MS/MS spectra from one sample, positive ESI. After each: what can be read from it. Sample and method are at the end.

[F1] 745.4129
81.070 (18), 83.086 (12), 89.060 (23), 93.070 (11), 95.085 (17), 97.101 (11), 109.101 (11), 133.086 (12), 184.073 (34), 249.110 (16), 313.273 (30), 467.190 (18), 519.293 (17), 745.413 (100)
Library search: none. Formula: undetermined. By mass alone: 109.101 C8H13+, 97.101 C7H13+, 95.085 C7H11+, 93.070 C7H9+, 89.060 C4H9O2+, 83.086 C6H11+, 81.070 C6H9+. Often a marker: 89.060 (polyethylene glycol unit); isomers are possible. Eluted at 326 s.

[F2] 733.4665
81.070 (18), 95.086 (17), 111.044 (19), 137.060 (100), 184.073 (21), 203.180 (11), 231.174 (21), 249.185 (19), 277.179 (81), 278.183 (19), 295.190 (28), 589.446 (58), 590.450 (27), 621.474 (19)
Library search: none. Formula: undetermined. By mass alone: 95.086 C7H11+, 81.070 C6H9+. Eluted at 328 s.

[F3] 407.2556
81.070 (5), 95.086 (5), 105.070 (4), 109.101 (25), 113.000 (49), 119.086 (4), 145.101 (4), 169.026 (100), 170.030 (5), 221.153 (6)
Likely formula C20H39O6P ([M+H]+, ion C20H40O6P+). A better scan would help confirm this. Eluted at 328 s.
Structure candidates, most likely first: CCCCCCCCCCCCCCCC(=O)OCC1COP(=O)(OC)O1 as [M+H]+ (in silico) (11%) | CCCCCCCCCCCCCCCC(=O)OCC(O)COP(=O)(O)OC as [M+H-H2O]+ (6%) | none of these (83%)
Peaks: 221.153 = C14H21O2+ | 169.026 = C4H10O5P+ | 145.101 = C11H13+ | 119.086 = C9H11+ | 113.000 = CH6O4P+ | 109.101 = C8H13+ | 105.070 = C8H9+ | 95.086 = C7H11+ | 81.070 = C6H9+

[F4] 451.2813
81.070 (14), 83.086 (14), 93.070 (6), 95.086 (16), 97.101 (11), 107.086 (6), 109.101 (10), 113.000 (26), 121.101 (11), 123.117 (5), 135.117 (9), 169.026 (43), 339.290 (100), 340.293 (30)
Tentatively CCCCCCCCC=CCCCCCCCC(=O)OCC(O)COP(=O)(O)OC or a related isomer (C22H43O7P, [M+H]+). Eluted at 329 s.
Structure candidates for C22H43O7P [M+H]+, most likely first: CCCCCCCCC=CCCCCCCCC(=O)OCC(O)COP(=O)(O)OC (63%) | CCCCCCCCC=CCCCCCCCC(=O)OC(CO)COP(=O)(O)OC (8%) | none of these (29%)
Peaks: 339.290 = C21H39O3+ | 169.026 = C4H10O5P+ | 135.117 = C10H15+ | 123.117 = C9H15+ | 113.000 = CH6O4P+ | 109.101 = C8H13+ | 107.086 = C8H11+ | 97.101 = C7H13+ | 95.086 = C7H11+ | 93.070 = C7H9+ | 83.086 = C6H11+ | 81.070 = C6H9+

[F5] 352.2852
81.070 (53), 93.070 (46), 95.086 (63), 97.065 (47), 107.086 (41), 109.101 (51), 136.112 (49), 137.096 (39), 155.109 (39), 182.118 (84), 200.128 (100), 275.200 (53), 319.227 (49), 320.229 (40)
Best ion formula, uncertain: C21H38NO3+. Eluted at 329 s.
Peaks: 275.200 = C18H27O2+ (loss of C3H11NO) | 200.128 = C10H18NO3+ | 182.118 = C10H16NO2+ | 137.096 = C9H13O+ | 136.112 = C9H14N+ | 109.101 = C8H13+ | 107.086 = C8H11+ | 97.065 = C6H9O+ | 95.086 = C7H11+ | 93.070 = C7H9+ | 81.070 = C6H9+

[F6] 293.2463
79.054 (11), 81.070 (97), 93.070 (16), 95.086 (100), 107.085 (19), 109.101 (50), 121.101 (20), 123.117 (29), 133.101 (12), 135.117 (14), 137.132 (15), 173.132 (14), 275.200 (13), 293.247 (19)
A weak lead: FA 18:3 methyl ester, C19H32O2, [M+H]+. Eluted at 330 s.
Peaks: 293.247 = C19H33O2+ precursor | 137.132 = C10H17+ | 135.117 = C10H15+ | 133.101 = C10H13+ | 123.117 = C9H15+ | 109.101 = C8H13+ | 107.085 = C8H11+ | 95.086 = C7H11+ | 93.070 = C7H9+ | 81.070 = C6H9+ | 79.054 = C6H7+

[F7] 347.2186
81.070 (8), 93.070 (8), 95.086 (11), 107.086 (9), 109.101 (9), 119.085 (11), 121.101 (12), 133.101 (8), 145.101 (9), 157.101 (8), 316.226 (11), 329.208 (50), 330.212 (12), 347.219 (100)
Likely formula C19H32O4 ([M+Na]+, ion C19H32NaO4+). Eluted at 330 s.
Peaks: 347.219 = C19H32NaO4+ precursor | 329.208 = C19H30NaO3+ (loss of H2O) | 157.101 = C12H13+ | 145.101 = C11H13+ | 133.101 = C10H13+ | 119.085 = C9H11+ | 109.101 = C8H13+ | 107.086 = C8H11+ | 95.086 = C7H11+ | 93.070 = C7H9+ | 81.070 = C6H9+

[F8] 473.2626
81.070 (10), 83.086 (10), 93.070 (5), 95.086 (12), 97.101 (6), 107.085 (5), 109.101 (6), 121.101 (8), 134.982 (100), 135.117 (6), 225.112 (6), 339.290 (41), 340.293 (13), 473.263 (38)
Tentatively CCCCCCCCC=CCCCCCCCC(=O)OCC(O)COP(=O)(O)OC or a related isomer (C22H43O7P, [M+Na]+). Eluted at 331 s.
Structure candidates for C22H43O7P [M+Na]+, most likely first: CCCCCCCCC=CCCCCCCCC(=O)OCC(O)COP(=O)(O)OC (36%) | CCCCCCCCC=CCCCCCCCC(=O)OC(CO)COP(=O)(O)OC (16%) | none of these (48%)
Peaks: 473.263 = C22H43NaO7P+ precursor | 339.290 = C21H39O3+ | 225.112 = C12H17O4+ | 135.117 = C10H15+ | 134.982 = CH5NaO4P+ | 109.101 = C8H13+ | 107.085 = C8H11+ | 97.101 = C7H13+ | 95.086 = C7H11+ | 93.070 = C7H9+ | 83.086 = C6H11+ | 81.070 = C6H9+

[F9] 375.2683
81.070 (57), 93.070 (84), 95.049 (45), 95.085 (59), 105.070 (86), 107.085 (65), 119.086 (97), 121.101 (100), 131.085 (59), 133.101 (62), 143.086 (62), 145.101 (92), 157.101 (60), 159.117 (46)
Best ion formula, uncertain: C27H35O+. Eluted at 331 s.
Structure candidates, most likely first: 3-hydroxy-10'-apo-alpha-carotenal, CC(C=CC=O)=CC=CC=C(C)C=CC=C(C)C=CC1C(C)=CC(O)CC1(C)C as [M+H-H2O]+ (13%) | CC(C=CC=O)=CC=CC=C(C)C=CC=C(C)C=CC1C(C)=CC=CC1(C)C as [M+H]+ (in silico) (9%) | none of these (78%)
Peaks: 159.117 = C12H15+ | 157.101 = C12H13+ | 145.101 = C11H13+ | 143.086 = C11H11+ | 133.101 = C10H13+ | 131.085 = C10H11+ | 119.086 = C9H11+ | 107.085 = C8H11+ | 105.070 = C8H9+ | 95.085 = C7H11+ | 95.049 = C6H7O+ | 93.070 = C7H9+ | 81.070 = C6H9+

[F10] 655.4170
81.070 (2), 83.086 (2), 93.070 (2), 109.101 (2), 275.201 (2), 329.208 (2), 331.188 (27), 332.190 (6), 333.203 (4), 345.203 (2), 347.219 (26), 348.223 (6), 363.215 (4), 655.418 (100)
Best ion formula, uncertain: C37H60NaO8+. Another ion of the same compound would help confirm this. Eluted at 332 s.
Peaks: 655.418 = C37H60NaO8+ precursor | 347.219 = C19H32NaO4+ | 345.203 = C19H30NaO4+ | 333.203 = C18H30NaO4+ | 331.188 = C18H28NaO4+ | 329.208 = C19H30NaO3+ | 275.201 = C18H27O2+ | 109.101 = C8H13+ | 93.070 = C7H9+ | 83.086 = C6H11+ | 81.070 = C6H9+

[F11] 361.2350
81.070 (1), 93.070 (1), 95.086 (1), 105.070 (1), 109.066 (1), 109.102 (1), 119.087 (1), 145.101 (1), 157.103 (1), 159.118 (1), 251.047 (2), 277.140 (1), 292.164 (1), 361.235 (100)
Best ion formula, uncertain: C20H34NaO4+. Eluted at 332 s.

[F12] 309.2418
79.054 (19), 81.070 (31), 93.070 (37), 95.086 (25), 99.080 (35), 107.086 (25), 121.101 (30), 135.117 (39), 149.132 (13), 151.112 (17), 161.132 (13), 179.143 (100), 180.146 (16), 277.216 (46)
A weak lead: FA 18:3;O methyl ester, C19H32O3, [M+H]+. Eluted at 333 s.
Peaks: 277.216 = C18H29O2+ (loss of CH4O) | 179.143 = C12H19O+ | 161.132 = C12H17+ | 151.112 = C10H15O+ | 149.132 = C11H17+ | 135.117 = C10H15+ | 107.086 = C8H11+ | 99.080 = C6H11O+ | 95.086 = C7H11+ | 93.070 = C7H9+ | 81.070 = C6H9+ | 79.054 = C6H7+

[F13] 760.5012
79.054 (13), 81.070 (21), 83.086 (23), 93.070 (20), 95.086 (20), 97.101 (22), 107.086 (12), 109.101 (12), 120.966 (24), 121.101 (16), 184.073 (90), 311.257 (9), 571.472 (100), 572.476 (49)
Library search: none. Formula: undetermined. By mass alone: 109.101 C8H13+, 107.086 C8H11+, 97.101 C7H13+, 95.086 C7H11+, 93.070 C7H9+, 83.086 C6H11+, 81.070 C6H9+, 79.054 C6H7+. Eluted at 333 s.

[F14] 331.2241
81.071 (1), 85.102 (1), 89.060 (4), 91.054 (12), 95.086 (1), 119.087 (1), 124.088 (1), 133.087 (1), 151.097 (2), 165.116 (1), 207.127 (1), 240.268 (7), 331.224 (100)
A weak lead: FA 18:3;O methyl ester, C19H32O3, [M+Na]+. Another ion of the same compound would help confirm this. Eluted at 333 s.
Peaks: 331.224 = C19H32NaO3+ precursor | 95.086 = C7H11+ | 91.054 = C7H7+ | 85.102 = C6H13+ | 81.071 = C6H9+

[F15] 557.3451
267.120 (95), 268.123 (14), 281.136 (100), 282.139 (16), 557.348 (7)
Likely formula C31H50O7 ([M+Na]+, ion C31H50NaO7+). Another ion of the same compound would help confirm this. Eluted at 334 s.
Peaks: 557.348 = C31H50NaO7+ precursor | 281.136 = C13H22NaO5+ | 267.120 = C12H20NaO5+

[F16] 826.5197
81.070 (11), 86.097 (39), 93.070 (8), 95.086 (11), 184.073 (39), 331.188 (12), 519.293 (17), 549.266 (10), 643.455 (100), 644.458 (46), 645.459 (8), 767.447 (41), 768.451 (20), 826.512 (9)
Likely formula C42H78NO11P ([M+Na]+, ion C42H78NNaO11P+). Eluted at 334 s.
Structure candidates for C42H78NO11P [M+Na]+, most likely first: CCCCCCCCCCCCCCCC(=O)OCC(COP(=O)([O-])OCC[N+](C)(C)C)OC(=O)CC=CCC1C(O)CC(O)C1C=CC(O)CCCCC (15%) | CCCCCCCCCCCCCCCC(=O)OC(COC(=O)CC=CCC1C(O)CC(O)C1C=CC(O)CCCCC)COP(=O)([O-])OCC[N+](C)(C)C (5%) | none of these (80%)
Peaks: 826.512 = C42H78NNaO11P+ precursor | 767.447 = C39H69NaO11P+ (loss of C3H9N) | 95.086 = C7H11+ | 93.070 = C7H9+ | 86.097 = C5H12N+ | 81.070 = C6H9+

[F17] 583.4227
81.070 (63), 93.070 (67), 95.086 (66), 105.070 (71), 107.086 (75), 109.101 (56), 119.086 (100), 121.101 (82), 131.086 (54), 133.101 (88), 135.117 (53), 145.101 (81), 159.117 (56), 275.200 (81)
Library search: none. Candidate ion formulas, none certain: C33H59O8+ 0.32. By mass alone: 159.117 C12H15+, 145.101 C11H13+, 135.117 C10H15+, 133.101 C10H13+, 131.086 C10H11+, 119.086 C9H11+, 109.101 C8H13+, 107.086 C8H11+, 105.070 C8H9+, 95.086 C7H11+, 93.070 C7H9+, 81.070 C6H9+. Eluted at 334 s.

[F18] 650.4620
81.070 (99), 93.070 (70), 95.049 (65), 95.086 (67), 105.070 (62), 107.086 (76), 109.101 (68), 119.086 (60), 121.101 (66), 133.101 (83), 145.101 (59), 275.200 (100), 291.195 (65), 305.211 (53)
Best ion formula, uncertain: C37H64NO8+. Eluted at 335 s.
Peaks: 305.211 = C19H29O3+ | 291.195 = C18H27O3+ | 275.200 = C18H27O2+ | 145.101 = C11H13+ | 133.101 = C10H13+ | 119.086 = C9H11+ | 109.101 = C8H13+ | 107.086 = C8H11+ | 105.070 = C8H9+ | 95.086 = C7H11+ | 95.049 = C6H7O+ | 93.070 = C7H9+ | 81.070 = C6H9+

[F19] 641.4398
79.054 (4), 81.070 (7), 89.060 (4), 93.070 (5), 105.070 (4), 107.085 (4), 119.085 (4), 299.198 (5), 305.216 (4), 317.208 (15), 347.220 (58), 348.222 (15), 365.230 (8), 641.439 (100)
Likely formula C37H62O7 ([M+Na]+, ion C37H62NaO7+). Eluted at 335 s.
Peaks: 641.439 = C37H62NaO7+ precursor | 347.220 = C19H32NaO4+ | 317.208 = C18H30NaO3+ | 299.198 = C18H28NaO2+ | 119.085 = C9H11+ | 107.085 = C8H11+ | 105.070 = C8H9+ | 93.070 = C7H9+ | 81.070 = C6H9+ | 79.054 = C6H7+

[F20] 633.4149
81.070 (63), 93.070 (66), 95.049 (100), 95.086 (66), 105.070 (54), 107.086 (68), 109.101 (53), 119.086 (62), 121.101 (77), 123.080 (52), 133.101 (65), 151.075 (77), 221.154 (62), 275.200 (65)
Likely formula C31H62O11 ([M+Na]+, ion C31H62NaO11+). Another ion of the same compound would help confirm this. Eluted at 336 s.
Peaks: 275.200 = C18H27O2+ | 221.154 = C14H21O2+ | 151.075 = C9H11O2+ | 133.101 = C10H13+ | 123.080 = C8H11O+ | 119.086 = C9H11+ | 109.101 = C8H13+ | 107.086 = C8H11+ | 105.070 = C8H9+ | 95.086 = C7H11+ | 95.049 = C6H7O+ | 93.070 = C7H9+ | 81.070 = C6H9+

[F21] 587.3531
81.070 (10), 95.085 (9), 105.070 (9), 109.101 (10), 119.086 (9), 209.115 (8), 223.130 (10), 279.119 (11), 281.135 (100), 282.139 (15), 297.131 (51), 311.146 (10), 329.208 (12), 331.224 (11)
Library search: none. Candidate ion formulas, none certain: C29H51N2O10+ 0.20; C32H52NaO8+ 0.10. By mass alone: 119.086 C9H11+, 109.101 C8H13+, 105.070 C8H9+, 95.085 C7H11+, 81.070 C6H9+. Eluted at 337 s.

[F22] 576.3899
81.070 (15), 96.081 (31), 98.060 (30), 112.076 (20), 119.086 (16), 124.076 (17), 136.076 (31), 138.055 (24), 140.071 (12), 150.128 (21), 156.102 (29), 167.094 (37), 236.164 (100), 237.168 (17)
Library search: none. Candidate ion formulas, none certain: C33H54NO7+ 0.68. Assuming C33H54NO7+: fragments: 236.164 C14H22NO2+, 156.102 C8H14NO2+, 150.128 C10H16N+, 140.071 C7H10NO2+, 138.055 C7H8NO2+, 136.076 C8H10NO+, 124.076 C7H10NO+, 119.086 C9H11+, 112.076 C6H10NO+, 98.060 C5H8NO+, 96.081 C6H10N+, 81.070 C6H9+. Eluted at 337 s.

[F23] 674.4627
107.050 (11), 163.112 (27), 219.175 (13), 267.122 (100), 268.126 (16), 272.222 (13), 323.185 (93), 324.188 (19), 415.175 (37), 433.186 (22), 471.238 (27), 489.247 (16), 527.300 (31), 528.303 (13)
[M+NH4]+ of C39H60O8, probably CC(C)(C)c1cc(CCC(=O)OCC(CO)(CO)COC(=O)CCc2cc(C(C)(C)C)c(O)c(C(C)(C)C)c2)cc(C(C)(C)C)c1O. Class: Benzene and substituted derivatives. Eluted at 337 s.
Structure candidates for C39H60O8 [M+NH4]+, most likely first: CC(C)(C)c1cc(CCC(=O)OCC(CO)(CO)COC(=O)CCc2cc(C(C)(C)C)c(O)c(C(C)(C)C)c2)cc(C(C)(C)C)c1O (75%) | none of these (25%)
Peaks: 489.247 = C27H37O8+ | 433.186 = C23H29O8+ | 323.185 = C18H27O5+ | 272.222 = C15H30NO3+ | 267.122 = C14H19O5+ | 219.175 = C15H23O+ from *Cc1cc(C(C)(C)C)c(O)c(C(C)(C)C)c1 | 163.112 = C11H15O+

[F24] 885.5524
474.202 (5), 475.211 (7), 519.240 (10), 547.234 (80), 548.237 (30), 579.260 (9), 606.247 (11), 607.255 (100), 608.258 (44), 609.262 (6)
Likely formula C55H72N4O6 ([M+H]+, ion C55H73N4O6+). Eluted at 338 s.
Structure candidates for C55H72N4O6 [M+H]+, most likely first: C=CC1=C(C)C2=NC1=CC1=NC(=C(CC)C1=CO)C=c1[nH]c3c(c1C)C(=O)C(C(=O)OC)C=3C1=NC(=C2)C(C)C1CCC(=O)OCC=C(C)CCCC(C)CCCC(C)CCCC(C)C (30%) | C=CC1=C(C)C2=NC1=CC1=NC(=CC3=NC4=C(C5=NC(=C2)C(C)C5CCC(=O)OCC=C(C)CCCC(C)CCCC(C)CCCC(C)C)C(O)(C(=O)OC)C(=O)C4=C3C)C(CC)=C1C (7%) | C=CC1=C2C=C3N=C(C=c4[nH]c5c(c4C)C(=O)C(C(=O)OC)C=5C4=NC(=CC(=N2)C1=CO)C(C)C4CCC(=O)OCC=C(C)CCCC(C)CCCC(C)CCCC(C)C)C(CC)=C3C (4%) | none of these (59%)
Peaks: 607.255 = C35H35N4O6+ | 606.247 = C35H34N4O6+• | 579.260 = C34H35N4O5+ | 547.234 = C33H31N4O4+ | 519.240 = C32H31N4O3+ | 474.202 = C27H28N3O5+

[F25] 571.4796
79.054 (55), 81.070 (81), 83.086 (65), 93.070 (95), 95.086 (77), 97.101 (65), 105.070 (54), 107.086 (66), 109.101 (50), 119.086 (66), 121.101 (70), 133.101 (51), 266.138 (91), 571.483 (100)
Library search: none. Candidate ion formulas, none certain: C31H63N4O5+ 0.11. By mass alone: 133.101 C10H13+, 119.086 C9H11+, 109.101 C8H13+, 107.086 C8H11+, 105.070 C8H9+, 97.101 C7H13+, 95.086 C7H11+, 93.070 C7H9+, 83.086 C6H11+, 81.070 C6H9+, 79.054 C6H7+. Eluted at 338 s.

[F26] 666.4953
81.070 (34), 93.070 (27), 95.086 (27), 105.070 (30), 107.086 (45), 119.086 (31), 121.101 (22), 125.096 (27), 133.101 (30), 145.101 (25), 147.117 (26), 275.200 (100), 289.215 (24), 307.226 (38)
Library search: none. Candidate ion formulas, none certain: C38H68NO8+ 0.69. Top candidate: [M+H]+ of C38H67NO8. Assuming C38H68NO8+: fragment formulas: 307.226 C19H31O3+, 289.215 C19H29O2+, 275.200 C18H27O2+, 147.117 C11H15+, 145.101 C11H13+, 133.101 C10H13+, 125.096 C8H13O+, 119.086 C9H11+, 107.086 C8H11+, 105.070 C8H9+, 95.086 C7H11+, 93.070 C7H9+, 81.070 C6H9+. Eluted at 339 s.

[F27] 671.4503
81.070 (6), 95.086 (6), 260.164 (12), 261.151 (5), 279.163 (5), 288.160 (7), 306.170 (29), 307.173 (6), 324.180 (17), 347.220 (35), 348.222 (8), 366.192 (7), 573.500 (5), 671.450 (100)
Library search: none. Formula: undetermined. By mass alone: 95.086 C7H11+, 81.070 C6H9+. Eluted at 339 s.

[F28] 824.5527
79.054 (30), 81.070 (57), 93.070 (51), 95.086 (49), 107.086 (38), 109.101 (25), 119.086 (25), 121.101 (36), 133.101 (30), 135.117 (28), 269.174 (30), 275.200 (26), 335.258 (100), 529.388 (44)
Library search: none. Formula: undetermined. By mass alone: 135.117 C10H15+, 133.101 C10H13+, 119.086 C9H11+, 109.101 C8H13+, 107.086 C8H11+, 95.086 C7H11+, 93.070 C7H9+, 81.070 C6H9+, 79.054 C6H7+. Eluted at 339 s.

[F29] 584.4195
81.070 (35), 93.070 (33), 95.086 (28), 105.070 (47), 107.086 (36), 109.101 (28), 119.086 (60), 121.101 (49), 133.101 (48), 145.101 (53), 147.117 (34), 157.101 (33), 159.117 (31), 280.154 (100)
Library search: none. Formula: undetermined. By mass alone: 159.117 C12H15+, 157.101 C12H13+, 147.117 C11H15+, 145.101 C11H13+, 133.101 C10H13+, 119.086 C9H11+, 109.101 C8H13+, 107.086 C8H11+, 105.070 C8H9+, 95.086 C7H11+, 93.070 C7H9+, 81.070 C6H9+. Eluted at 340 s.

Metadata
Sample origin: Zea mays
Mass spectrometer: Q-Exactive
Preparation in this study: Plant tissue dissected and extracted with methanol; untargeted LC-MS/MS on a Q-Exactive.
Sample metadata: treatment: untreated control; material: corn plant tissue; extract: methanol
Project: Corn-Bacillus Interaction V
Tags: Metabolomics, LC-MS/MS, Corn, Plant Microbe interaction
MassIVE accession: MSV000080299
